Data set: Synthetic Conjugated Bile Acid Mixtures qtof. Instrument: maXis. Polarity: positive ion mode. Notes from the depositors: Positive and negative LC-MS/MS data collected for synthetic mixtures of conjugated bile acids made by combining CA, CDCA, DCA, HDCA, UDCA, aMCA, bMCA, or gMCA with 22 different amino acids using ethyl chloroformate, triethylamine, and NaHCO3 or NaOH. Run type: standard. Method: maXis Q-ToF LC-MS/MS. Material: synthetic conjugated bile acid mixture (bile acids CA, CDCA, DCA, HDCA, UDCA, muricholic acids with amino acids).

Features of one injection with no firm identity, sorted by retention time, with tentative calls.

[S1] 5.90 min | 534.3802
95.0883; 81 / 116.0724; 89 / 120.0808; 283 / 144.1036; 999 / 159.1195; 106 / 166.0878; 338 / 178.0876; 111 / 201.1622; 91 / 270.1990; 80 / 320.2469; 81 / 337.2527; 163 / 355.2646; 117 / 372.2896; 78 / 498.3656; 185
Ion formula probably C31H52NO6+.
Annotated peaks: 116.0724 = C5H10NO2+ | 120.0808 = C8H10N+ | 144.1036 = C7H14NO2+ | 166.0878 = C9H12NO2+ | 178.0876 = C10H12NO2+ | 320.2469 = C16H34NO5+ | 355.2646 = C24H35O2+ | 372.2896 = C24H38NO2+

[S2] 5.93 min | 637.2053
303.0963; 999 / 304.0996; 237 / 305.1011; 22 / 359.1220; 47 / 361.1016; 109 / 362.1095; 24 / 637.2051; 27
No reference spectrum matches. Ranked ion formulas (unconfirmed): C30H38O13P+ 0.18.

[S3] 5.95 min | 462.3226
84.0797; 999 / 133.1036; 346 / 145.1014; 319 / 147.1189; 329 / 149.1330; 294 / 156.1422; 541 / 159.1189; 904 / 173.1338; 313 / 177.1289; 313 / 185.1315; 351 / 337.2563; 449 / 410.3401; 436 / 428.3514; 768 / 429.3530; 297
Ion formula probably C27H44NO5+.
